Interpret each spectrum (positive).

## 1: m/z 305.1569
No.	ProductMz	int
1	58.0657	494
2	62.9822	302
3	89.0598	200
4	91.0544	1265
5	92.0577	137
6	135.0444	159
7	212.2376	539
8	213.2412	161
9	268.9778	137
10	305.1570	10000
By mass alone: 91.0544 C7H7+, 89.0598 C4H9O2+, 58.0657 C3H8N+. RT 587 s.

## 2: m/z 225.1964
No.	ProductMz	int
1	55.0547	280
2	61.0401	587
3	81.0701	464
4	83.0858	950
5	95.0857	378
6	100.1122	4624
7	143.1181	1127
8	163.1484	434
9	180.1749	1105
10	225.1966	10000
Tentatively Dicyclohexylurea, O=C(NC1CCCCC1)NC1CCCCC1 or a related isomer (C13H24N2O, [M+H]+). (p = 0.69). RT 565 s.
Candidates for C13H24N2O [M+H]+, with the chance of each: Dicyclohexylurea, O=C(NC1CCCCC1)NC1CCCCC1, p=0.37; other, p=0.63
Fragment ions: 55.0547: C4H7+; 81.0701: C6H9+; 83.0858: C6H11+; 95.0857: C7H11+; 100.1122: C6H14N+; 143.1181: C7H15N2O+ loss of C6H10; 163.1484: C12H19+ loss of CH6N2O; 180.1749: C12H22N+ loss of CH3NO; 225.1966: C13H25N2O+ (precursor)

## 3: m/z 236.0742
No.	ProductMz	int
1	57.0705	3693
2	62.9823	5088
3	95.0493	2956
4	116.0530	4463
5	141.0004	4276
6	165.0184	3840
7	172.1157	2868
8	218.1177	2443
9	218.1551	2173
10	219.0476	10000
Ion C12H14NO2S+, likely [M+H]+ of C12H13NO2S; structure open. (p = 0.87). RT 590 s.
Fragment ions: 57.0705: C4H9+; 95.0493: C6H7O+; 116.0530: C5H10NS+; 141.0004: C6H5O2S+ loss of C6H9N; 219.0476: C12H11O2S+ loss of NH3

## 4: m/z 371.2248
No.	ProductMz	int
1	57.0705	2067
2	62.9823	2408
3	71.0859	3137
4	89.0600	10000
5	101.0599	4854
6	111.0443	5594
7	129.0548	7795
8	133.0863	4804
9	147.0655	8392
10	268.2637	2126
Tentative formulas, best first: C20H35O4S+ (84% of fragment height). By mass alone: 89.0600 C4H9O2+, 71.0859 C5H11+, 57.0705 C4H9+. RT 575 s.

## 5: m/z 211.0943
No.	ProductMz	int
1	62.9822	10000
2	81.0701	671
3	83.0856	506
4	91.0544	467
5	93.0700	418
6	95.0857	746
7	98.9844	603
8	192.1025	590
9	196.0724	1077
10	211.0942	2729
Tentative composition C9H16NaO4+. This spectrum alone may not be enough to confirm it. RT 569 s.

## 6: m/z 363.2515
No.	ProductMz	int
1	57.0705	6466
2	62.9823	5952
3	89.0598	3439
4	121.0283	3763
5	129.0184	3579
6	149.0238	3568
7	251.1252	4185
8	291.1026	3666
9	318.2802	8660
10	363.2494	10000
Tentative composition C22H35O4+. RT 588 s.

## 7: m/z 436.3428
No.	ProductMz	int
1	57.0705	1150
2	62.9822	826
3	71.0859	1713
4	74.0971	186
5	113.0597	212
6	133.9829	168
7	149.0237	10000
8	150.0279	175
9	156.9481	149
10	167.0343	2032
Ion C26H46NO4+, likely [M+NH4]+ of C26H42O4; structure open. Likely class: Benzene and substituted derivatives. (p = 0.91). RT 589 s.
Candidates for C26H42O4 [M+NH4]+, with the chance of each: Dinonyl phthalate, CCCCCCCCCOC(=O)c1ccccc1C(=O)OCCCCCCCCC, p=0.11; Octyl decyl phthalate, CCCCCCCCCCOC(=O)c1ccccc1C(=O)OCCCCCCCC, p=0.05; 1-O-heptyl 2-O-undecyl benzene-1,2-dicarboxylate, CCCCCCCCCCCOC(=O)c1ccccc1C(=O)OCCCCCCC, p=0.04; bis(2-ethylheptyl) benzene-1,2-dicarboxylate, CCCCCC(CC)COC(=O)c1ccccc1C(=O)OCC(CC)CCCCC, p=0.03; other, p=0.77
Fragment ions: 57.0705: C4H9+; 71.0859: C5H11+; 149.0237: C8H5O3+; 167.0343: C8H7O4+

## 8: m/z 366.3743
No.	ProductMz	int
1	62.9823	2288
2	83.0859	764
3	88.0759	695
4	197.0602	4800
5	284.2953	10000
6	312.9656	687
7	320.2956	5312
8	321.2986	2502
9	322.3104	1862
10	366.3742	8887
Ion C24H48NO+, likely [M+H]+ of C24H47NO; structure open. RT 588 s.

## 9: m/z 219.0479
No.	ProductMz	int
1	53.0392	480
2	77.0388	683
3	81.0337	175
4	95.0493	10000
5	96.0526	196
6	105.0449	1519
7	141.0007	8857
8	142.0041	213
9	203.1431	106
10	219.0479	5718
[M+H]+ of C12H10O2S, probably Diphenylsulfone, O=S(=O)(c1ccccc1)c1ccccc1. Likely class: Benzene and substituted derivatives. (p = 0.90). RT 592 s.
Candidates for C12H10O2S [M+H]+, with the chance of each: Diphenylsulfone, O=S(=O)(c1ccccc1)c1ccccc1, p=0.90; other, p=0.10
Fragment ions: 53.0392: C4H5+; 77.0388: C6H5+ phenyl; 95.0493: C6H7O+; 141.0007: C6H5O2S+ from *S(=O)(=O)c1ccccc1; 219.0479: C12H11O2S+ (precursor)

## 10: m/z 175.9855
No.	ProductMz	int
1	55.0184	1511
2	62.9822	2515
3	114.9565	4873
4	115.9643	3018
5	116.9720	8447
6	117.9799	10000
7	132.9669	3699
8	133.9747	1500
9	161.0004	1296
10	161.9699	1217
Reads as inorganic or metal-containing ion. (p = 0.80). RT 589 s.

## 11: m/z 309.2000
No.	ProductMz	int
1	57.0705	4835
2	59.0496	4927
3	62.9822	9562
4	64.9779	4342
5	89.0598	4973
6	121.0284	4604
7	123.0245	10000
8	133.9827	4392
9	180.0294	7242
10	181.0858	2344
By mass alone: 89.0598 C4H9O2+, 59.0496 C3H7O+, 57.0705 C4H9+. RT 571 s.

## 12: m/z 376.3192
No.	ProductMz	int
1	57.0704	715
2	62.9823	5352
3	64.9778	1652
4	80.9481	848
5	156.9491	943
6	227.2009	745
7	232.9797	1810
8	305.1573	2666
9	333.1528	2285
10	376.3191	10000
By mass alone: 57.0704 C4H9+. RT 587 s.

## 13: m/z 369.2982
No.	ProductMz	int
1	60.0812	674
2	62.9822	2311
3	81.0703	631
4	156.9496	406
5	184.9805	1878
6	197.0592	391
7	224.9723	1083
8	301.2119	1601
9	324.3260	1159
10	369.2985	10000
By mass alone: 81.0703 C6H9+, 60.0812 C3H10N+. RT 570 s.

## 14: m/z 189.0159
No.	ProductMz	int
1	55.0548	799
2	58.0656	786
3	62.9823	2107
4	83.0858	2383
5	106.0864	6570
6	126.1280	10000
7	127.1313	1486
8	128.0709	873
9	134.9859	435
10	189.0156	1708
Tentative composition C8H6NaO4+. May be an in-source fragment. RT 583 s.

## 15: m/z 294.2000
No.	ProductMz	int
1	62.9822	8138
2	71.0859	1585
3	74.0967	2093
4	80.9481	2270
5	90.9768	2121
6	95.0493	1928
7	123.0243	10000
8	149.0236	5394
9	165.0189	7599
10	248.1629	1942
By mass alone: 74.0967 C4H12N+, 71.0859 C5H11+. RT 570 s.

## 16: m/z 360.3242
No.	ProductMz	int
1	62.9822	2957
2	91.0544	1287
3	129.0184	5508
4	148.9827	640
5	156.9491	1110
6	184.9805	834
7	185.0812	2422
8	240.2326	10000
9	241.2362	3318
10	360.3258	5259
By mass alone: 91.0544 C7H7+. RT 586 s.

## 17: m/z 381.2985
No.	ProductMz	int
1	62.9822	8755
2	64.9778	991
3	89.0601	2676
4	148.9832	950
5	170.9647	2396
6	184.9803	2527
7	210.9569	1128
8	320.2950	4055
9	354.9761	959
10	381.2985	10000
By mass alone: 89.0601 C4H9O2+. RT 585 s.

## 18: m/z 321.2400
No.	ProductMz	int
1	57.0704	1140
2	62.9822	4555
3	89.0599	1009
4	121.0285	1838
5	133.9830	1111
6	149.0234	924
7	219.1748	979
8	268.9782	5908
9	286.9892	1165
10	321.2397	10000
By mass alone: 89.0599 C4H9O2+, 57.0704 C4H9+. RT 588 s.

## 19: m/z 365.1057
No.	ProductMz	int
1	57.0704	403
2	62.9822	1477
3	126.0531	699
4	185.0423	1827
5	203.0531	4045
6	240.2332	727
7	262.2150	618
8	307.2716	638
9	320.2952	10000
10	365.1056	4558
Mass differences fit C6H10O5 to 203.0531, C6H12O6 to 185.0423. RT 589 s.

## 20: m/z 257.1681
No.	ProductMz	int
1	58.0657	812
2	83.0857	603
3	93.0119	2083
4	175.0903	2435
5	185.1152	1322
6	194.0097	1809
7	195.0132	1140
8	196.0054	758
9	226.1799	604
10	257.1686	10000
Tentative composition C13H25N2OS+. RT 592 s.

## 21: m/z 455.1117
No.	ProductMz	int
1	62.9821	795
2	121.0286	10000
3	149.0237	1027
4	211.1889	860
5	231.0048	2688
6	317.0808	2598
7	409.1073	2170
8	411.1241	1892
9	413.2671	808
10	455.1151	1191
Tentative composition C27H19O7+. (p = 0.53). RT 590 s.
Fragment ions: 149.0237: C8H5O3+; 317.0808: C20H13O4+; 409.1073: C26H17O5+ loss of CH2O2; 411.1241: C26H19O5+ loss of CO2; 455.1151: C27H19O7+ (precursor)

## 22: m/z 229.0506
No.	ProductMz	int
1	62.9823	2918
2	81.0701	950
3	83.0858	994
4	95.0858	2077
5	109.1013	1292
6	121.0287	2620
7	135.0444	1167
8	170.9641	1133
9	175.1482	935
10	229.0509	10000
Unassigned. RT 568 s.

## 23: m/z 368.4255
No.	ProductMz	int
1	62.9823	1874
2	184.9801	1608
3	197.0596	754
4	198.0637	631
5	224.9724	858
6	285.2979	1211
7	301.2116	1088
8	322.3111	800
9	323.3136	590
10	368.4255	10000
Tentative composition C25H54N+. RT 579 s.

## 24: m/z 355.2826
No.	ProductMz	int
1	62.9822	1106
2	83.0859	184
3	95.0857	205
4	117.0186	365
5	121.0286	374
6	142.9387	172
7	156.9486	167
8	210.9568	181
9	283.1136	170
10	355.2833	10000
By mass alone: 95.0857 C7H11+, 83.0859 C6H11+. RT 587 s.

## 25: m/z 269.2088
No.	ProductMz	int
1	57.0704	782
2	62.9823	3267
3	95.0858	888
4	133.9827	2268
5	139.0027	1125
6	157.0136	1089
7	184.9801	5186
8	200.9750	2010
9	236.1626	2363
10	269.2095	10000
By mass alone: 57.0704 C4H9+. RT 581 s.

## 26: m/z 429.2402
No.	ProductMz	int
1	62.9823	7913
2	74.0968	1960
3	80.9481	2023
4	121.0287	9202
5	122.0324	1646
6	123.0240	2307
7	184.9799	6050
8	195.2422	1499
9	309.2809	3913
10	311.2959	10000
By mass alone: 74.0968 C4H12N+. RT 568 s.

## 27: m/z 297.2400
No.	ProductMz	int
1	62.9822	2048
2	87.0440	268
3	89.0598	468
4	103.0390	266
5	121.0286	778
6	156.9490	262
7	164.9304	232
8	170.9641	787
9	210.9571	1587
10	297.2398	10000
By mass alone: 89.0598 C4H9O2+, 87.0440 C4H7O2+. RT 569 s.

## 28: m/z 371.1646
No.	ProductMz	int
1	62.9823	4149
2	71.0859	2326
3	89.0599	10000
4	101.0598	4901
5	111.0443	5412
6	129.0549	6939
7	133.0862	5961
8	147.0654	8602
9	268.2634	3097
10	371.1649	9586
By mass alone: 89.0599 C4H9O2+, 71.0859 C5H11+. RT 584 s.

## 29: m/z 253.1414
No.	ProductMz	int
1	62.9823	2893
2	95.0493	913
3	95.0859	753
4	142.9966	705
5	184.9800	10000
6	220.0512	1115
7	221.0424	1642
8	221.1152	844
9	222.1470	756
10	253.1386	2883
Tentative composition C12H22NaO4+. This spectrum alone may not be enough to confirm it. RT 583 s.

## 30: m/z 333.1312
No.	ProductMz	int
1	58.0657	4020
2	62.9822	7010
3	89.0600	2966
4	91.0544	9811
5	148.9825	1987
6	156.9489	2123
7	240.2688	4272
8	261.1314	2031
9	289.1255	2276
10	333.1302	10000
By mass alone: 91.0544 C7H7+, 89.0600 C4H9O2+, 58.0657 C3H8N+. RT 590 s.

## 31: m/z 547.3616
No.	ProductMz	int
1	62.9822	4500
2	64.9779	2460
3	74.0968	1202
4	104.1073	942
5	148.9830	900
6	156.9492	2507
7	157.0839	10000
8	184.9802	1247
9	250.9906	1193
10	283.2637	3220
By mass alone: 104.1073 C5H14NO+, 74.0968 C4H12N+. RT 582 s.

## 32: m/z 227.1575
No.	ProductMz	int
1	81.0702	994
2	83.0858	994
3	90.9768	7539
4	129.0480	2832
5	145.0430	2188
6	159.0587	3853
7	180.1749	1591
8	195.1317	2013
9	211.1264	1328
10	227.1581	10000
Mass differences fit CH4O to 195.1317. By mass alone: 83.0858 C6H11+, 81.0702 C6H9+. RT 582 s.

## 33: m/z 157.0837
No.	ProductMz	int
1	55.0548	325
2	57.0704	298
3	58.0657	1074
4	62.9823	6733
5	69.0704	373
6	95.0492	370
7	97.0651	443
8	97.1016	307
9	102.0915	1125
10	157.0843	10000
Not annotated. RT 567 s.

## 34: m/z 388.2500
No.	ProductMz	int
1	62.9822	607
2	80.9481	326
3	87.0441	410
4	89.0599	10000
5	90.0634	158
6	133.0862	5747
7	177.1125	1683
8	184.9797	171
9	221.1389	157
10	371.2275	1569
Tentative formulas, best first: C20H38NO4S+ (74% of fragment height). Assuming C20H38NO4S+: main product ions: 371.2275 C20H35O4S+, 87.0441 C4H7O2+. RT 566 s.

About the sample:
Instrument: Q Exactive
Study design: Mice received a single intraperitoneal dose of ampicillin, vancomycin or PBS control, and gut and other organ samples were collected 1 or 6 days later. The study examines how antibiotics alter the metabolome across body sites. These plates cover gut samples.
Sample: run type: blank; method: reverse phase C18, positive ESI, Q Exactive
Project: ABX 3D Mouse Plates 1-16
MassIVE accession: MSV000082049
